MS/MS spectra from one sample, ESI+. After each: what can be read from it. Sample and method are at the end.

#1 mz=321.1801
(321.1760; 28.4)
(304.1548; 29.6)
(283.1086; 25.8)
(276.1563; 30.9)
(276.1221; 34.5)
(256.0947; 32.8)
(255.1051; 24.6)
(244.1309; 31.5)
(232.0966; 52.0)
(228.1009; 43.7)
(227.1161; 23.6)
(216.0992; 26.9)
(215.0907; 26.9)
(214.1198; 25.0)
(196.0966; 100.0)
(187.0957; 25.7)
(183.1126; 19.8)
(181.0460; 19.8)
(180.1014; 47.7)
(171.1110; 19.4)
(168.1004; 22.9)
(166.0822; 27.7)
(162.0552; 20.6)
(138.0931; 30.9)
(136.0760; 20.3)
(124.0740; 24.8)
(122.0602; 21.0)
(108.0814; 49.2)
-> Ion C17H25N2O4+, likely [M+H]+ of C17H24N2O4; structure open. It comes off at 278 s.

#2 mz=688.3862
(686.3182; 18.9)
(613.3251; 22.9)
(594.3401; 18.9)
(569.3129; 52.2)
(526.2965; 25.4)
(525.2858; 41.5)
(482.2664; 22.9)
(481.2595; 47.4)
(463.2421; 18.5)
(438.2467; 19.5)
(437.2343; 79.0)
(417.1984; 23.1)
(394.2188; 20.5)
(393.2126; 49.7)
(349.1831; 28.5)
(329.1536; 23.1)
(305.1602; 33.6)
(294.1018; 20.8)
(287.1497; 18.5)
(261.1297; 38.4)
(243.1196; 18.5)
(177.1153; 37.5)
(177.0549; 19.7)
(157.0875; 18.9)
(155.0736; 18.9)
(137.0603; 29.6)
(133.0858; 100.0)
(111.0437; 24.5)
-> Small ions: 133.0858 C6H13O3+, 111.0437 C6H7O2+. It comes off at 303 s.

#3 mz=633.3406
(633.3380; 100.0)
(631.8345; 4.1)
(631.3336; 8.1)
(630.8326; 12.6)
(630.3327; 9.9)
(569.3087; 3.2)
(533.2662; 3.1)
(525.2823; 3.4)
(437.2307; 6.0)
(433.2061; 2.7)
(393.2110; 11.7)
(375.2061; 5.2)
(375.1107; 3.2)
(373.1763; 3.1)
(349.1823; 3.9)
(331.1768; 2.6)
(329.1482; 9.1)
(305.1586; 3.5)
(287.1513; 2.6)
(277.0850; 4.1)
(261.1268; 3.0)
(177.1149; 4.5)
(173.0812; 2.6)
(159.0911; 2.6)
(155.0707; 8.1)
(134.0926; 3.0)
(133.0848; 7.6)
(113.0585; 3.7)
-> Small ions: 173.0812 C8H13O4+, 159.0911 C10H11N2+, 155.0707 C8H11O3+. It comes off at 292 s.

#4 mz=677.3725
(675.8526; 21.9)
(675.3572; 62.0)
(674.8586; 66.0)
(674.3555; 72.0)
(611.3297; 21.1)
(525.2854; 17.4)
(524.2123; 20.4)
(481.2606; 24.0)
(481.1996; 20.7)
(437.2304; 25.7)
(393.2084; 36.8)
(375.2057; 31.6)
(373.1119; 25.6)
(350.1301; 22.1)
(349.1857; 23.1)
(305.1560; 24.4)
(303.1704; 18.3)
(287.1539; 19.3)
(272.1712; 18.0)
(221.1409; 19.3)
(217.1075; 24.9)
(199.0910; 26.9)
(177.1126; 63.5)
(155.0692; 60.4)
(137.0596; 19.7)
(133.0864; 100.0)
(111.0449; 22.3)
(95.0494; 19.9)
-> Small ions: 137.0596 C8H9O2+, 95.0494 C6H7O+. It comes off at 296 s.

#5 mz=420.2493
(420.2492; 100.0) [C22H34N3O5+ (precursor)]
(374.2433; 16.0) [C21H32N3O3+ (loss of CH2O2)]
(321.1789; 16.0)
(303.1700; 13.2) [C17H23N2O3+]
(296.1690; 22.0)
(295.1647; 93.5) [C15H23N2O4+]
(294.1591; 5.9)
(293.1819; 7.6)
(278.1583; 9.5)
(277.1551; 40.7) [C15H21N2O3+]
(275.1725; 7.3)
(251.1734; 8.1)
(250.1615; 17.0)
(249.1598; 85.4) [C14H21N2O2+]
(235.1458; 5.7)
(233.1631; 5.4)
(195.1098; 11.7)
(194.1051; 78.3) [C10H14N2O2+•]
(193.0957; 9.0)
(180.1015; 14.3) [C10H14NO2+]
(178.0877; 7.3)
(169.1073; 8.9)
(168.1017; 76.9) [C9H14NO2+]
(150.0917; 22.4) [C9H12NO+]
(147.0900; 6.6)
(134.0971; 6.2) [C9H12N+]
(126.0910; 15.9) [C7H12NO+]
(108.0817; 23.4) [C7H10N+]
-> Ion formula probably C22H34N3O5+. It comes off at 281 s.

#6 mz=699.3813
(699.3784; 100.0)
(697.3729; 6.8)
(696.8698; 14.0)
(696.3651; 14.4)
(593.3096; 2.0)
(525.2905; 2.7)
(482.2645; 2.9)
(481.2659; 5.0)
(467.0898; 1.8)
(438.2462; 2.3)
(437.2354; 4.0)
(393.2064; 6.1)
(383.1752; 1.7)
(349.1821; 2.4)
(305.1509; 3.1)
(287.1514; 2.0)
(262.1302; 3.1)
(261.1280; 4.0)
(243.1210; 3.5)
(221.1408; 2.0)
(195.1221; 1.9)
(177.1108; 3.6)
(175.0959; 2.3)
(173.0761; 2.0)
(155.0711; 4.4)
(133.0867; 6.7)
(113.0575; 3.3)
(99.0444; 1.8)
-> Small ions: 99.0444 C5H7O2+. It comes off at 302 s.

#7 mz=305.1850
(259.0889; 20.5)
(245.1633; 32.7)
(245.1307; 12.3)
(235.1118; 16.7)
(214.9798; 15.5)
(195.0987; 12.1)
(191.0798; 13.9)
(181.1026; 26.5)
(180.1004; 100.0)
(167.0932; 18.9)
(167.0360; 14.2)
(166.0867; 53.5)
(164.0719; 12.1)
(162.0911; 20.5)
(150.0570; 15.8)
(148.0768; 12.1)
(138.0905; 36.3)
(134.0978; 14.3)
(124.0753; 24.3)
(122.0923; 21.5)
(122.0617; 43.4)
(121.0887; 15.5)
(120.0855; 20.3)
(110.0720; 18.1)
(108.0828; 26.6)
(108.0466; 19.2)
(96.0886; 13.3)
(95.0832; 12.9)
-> Ion formula probably C17H25N2O3+. It comes off at 278 s.

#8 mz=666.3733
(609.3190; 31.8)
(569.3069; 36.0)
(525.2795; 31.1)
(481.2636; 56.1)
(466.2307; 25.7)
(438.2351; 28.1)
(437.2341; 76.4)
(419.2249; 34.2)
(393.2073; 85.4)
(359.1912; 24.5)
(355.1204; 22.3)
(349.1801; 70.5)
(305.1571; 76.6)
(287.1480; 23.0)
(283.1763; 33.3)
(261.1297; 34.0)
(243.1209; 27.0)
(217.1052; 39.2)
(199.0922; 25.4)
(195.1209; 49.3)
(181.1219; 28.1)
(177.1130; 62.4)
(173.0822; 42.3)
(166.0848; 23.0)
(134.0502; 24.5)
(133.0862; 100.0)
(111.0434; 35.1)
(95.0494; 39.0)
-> Small ions: 173.0822 C9H9N4+, 133.0862 C6H13O3+, 95.0494 C6H7O+. It comes off at 299 s.

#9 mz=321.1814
(285.1605; 4.3) [C17H21N2O2+ (loss of 2 H2O)]
(275.1745; 7.7) [C16H23N2O2+ (loss of CH2O2)]
(261.1588; 5.2) [C15H21N2O2+ (loss of C2H4O2)]
(233.1657; 8.4) [C14H21N2O+ (loss of C3H4O3)]
(196.0968; 21.3) [C10H14NO3+]
(179.0881; 5.9)
(178.0864; 35.6) [C10H12NO2+]
(169.1057; 7.3)
(168.1022; 60.3) [C9H14NO2+]
(151.0948; 10.5)
(150.0918; 100.0) [C9H12NO+]
(137.0788; 11.2)
(136.0763; 81.8) [C8H10NO+]
(134.0960; 7.1) [C9H12N+]
(126.0917; 20.9) [C7H12NO+]
(122.0967; 5.6) [C8H12N+]
(109.0855; 5.8)
(108.0821; 86.3)
-> Ion C17H25N2O4+, likely [M+H]+ of C17H24N2O4; structure open. It comes off at 305 s.

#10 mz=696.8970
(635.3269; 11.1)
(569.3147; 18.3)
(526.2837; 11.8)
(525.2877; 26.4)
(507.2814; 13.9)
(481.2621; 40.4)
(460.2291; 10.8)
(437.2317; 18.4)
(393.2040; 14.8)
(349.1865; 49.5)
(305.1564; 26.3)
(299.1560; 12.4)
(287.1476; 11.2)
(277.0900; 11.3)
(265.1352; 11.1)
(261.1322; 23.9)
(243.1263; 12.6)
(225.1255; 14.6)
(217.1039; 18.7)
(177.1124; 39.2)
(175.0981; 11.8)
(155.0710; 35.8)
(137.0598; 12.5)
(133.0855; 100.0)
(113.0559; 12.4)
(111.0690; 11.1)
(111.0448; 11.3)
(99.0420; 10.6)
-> Small ions: 137.0598 C8H9O2+, 133.0855 C6H13O3+. It comes off at 301 s.

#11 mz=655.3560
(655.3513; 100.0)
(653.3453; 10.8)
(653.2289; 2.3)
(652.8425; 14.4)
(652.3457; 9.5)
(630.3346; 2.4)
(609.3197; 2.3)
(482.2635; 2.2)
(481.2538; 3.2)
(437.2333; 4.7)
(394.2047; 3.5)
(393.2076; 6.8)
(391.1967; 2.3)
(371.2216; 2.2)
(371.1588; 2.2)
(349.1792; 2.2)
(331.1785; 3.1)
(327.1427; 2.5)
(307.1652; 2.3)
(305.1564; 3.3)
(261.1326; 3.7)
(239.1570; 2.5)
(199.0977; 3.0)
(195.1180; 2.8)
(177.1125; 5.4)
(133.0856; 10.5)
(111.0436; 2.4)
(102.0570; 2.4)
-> Small ions: 133.0856 C6H13O3+, 111.0436 C6H7O2+. It comes off at 294 s.

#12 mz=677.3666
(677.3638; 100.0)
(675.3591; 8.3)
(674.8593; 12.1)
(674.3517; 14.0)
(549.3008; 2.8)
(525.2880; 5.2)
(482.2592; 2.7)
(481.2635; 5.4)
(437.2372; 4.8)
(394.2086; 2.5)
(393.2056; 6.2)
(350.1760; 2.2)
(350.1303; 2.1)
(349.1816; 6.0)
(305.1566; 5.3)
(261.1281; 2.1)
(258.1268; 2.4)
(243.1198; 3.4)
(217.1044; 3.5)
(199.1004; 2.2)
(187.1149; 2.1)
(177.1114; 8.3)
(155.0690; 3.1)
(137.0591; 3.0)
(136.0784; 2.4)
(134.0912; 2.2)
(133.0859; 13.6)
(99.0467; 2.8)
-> Small ions: 133.0859 C6H13O3+. It comes off at 299 s.

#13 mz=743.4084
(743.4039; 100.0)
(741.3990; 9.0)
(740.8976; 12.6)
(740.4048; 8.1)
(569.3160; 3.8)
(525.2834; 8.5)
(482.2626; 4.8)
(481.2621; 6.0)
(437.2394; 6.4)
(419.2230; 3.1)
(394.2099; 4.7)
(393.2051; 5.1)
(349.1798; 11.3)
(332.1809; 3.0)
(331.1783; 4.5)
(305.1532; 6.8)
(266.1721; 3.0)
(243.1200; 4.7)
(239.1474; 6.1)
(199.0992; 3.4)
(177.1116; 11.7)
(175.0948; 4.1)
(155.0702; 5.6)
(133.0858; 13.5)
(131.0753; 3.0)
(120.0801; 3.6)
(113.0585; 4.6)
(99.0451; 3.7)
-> Small ions: 155.0702 C8H11O3+, 133.0858 C6H13O3+. It comes off at 308 s.

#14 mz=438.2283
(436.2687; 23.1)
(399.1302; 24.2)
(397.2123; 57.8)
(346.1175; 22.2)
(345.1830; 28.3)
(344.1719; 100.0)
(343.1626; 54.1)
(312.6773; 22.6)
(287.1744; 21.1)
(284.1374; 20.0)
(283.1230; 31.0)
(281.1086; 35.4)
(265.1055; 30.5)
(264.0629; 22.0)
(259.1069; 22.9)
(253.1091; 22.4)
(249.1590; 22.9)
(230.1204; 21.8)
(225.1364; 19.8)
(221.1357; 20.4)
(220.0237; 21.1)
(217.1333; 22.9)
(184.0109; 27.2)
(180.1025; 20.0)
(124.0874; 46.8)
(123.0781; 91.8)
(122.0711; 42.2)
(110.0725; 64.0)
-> Small ions: 122.0711 C6H8N3+. It comes off at 280 s.

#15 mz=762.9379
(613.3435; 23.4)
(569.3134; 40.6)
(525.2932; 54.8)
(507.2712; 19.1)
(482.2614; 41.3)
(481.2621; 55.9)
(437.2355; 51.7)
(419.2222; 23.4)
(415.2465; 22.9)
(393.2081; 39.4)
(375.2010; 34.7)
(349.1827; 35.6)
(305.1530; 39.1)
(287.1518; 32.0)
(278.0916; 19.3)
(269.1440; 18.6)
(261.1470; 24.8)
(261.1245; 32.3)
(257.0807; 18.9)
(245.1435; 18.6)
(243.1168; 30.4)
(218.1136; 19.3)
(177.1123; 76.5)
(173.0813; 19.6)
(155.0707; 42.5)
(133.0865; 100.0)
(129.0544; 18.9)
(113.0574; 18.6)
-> Small ions: 129.0544 C6H9O3+. It comes off at 310 s.

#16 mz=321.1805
(275.1770; 14.1)
(261.1587; 9.5) [C15H21N2O2+ (loss of C2H4O2)]
(233.1647; 8.6) [C14H21N2O+ (loss of C3H4O3)]
(197.1017; 5.6)
(196.0961; 20.7) [C10H14NO3+]
(179.0904; 5.7)
(178.0856; 32.4) [C10H12NO2+]
(169.1047; 6.3)
(168.1017; 68.9) [C9H14NO2+]
(166.0828; 7.0)
(151.0937; 9.3)
(150.0913; 100.0) [C9H12NO+]
(148.0746; 6.4) [C9H10NO+]
(137.0805; 7.6)
(136.0760; 81.5) [C8H10NO+]
(134.0961; 6.7) [C9H12N+]
(126.0919; 15.0) [C7H12NO+]
(122.0959; 6.3) [C8H12N+]
(109.0854; 8.0)
(108.0818; 71.5)
-> Ion C17H25N2O4+, likely [M+H]+ of C17H24N2O4; structure open. It comes off at 303 s.

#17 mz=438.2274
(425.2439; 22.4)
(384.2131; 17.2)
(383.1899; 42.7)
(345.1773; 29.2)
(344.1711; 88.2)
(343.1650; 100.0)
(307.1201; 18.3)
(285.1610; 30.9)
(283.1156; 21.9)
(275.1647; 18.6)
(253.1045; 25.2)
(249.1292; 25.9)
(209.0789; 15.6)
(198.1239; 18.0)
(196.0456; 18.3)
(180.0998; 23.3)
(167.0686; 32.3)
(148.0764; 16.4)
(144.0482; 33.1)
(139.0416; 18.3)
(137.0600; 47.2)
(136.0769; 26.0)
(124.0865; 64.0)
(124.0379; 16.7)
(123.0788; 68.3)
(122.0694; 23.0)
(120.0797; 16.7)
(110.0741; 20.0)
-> Small ions: 137.0600 C8H9O2+, 124.0865 C6H10N3+. It comes off at 285 s.

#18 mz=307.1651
(289.1544; 29.3) [C16H21N2O3+ (loss of H2O)]
(273.1309; 19.9)
(272.1251; 45.5)
(245.1344; 14.7)
(244.1315; 51.3)
(231.1177; 15.9)
(230.1163; 42.8)
(216.1372; 34.3) [C14H18NO+ (loss of C2H5NO3)]
(216.1013; 26.9) [C13H14NO2+ (loss of C3H9NO2)]
(215.0945; 18.9) [C13H13NO2+•]
(202.1217; 50.3) [C13H16NO+]
(188.1050; 14.8)
(187.1008; 23.8)
(180.1035; 16.3)
(175.0934; 14.0)
(174.1271; 16.0) [C12H16N+]
(174.0934; 45.8)
(173.0838; 21.1) [C11H11NO+•]
(164.0706; 55.8) [C9H10NO2+]
(152.0709; 18.0) [C8H10NO2+]
(151.0599; 19.7)
(150.0551; 87.0) [C8H8NO2+]
(140.1072; 43.2) [C8H14NO+]
(138.0916; 60.8) [C8H12NO+]
(136.0756; 33.7) [C8H10NO+]
(122.0612; 100.0)
(108.0454; 35.0)
(94.0692; 22.5)
-> Ion formula C16H23N2O4+; adduct and structure open. It comes off at 289 s.

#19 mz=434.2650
(434.2647; 84.8) [C23H36N3O5+ (precursor)]
(390.2725; 5.6)
(388.2556; 19.5)
(321.1811; 14.6) [C17H25N2O4+]
(311.1368; 18.4)
(310.1828; 17.3)
(309.1804; 91.8) [C16H25N2O4+]
(308.1707; 19.9)
(303.1684; 8.4)
(292.1761; 7.6)
(291.1700; 47.1) [C16H23N2O3+]
(275.1751; 8.1) [C16H23N2O2+]
(264.1785; 17.8)
(263.1745; 100.0) [C15H23N2O2+]
(245.1626; 10.5)
(195.1062; 8.0)
(194.1039; 80.7)
(193.0965; 9.5) [C10H13N2O2+]
(180.1008; 13.0)
(176.0914; 6.0) [C7H14NO4+]
(169.1056; 11.3)
(168.1029; 59.9)
(166.0851; 5.3)
(150.0905; 16.2) [C9H12NO+]
(132.0815; 5.5) [C9H10N+]
(126.0910; 12.3) [C7H12NO+]
(120.0827; 8.3)
(108.0824; 19.0)
-> Ion formula probably C23H36N3O5+. This scan alone may not settle the call. It comes off at 302 s.

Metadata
Species: Homo sapiens
Instrument: maXis
Study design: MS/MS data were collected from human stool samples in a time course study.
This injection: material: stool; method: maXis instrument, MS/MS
Data set: Human Stool Study from Human Stool
MassIVE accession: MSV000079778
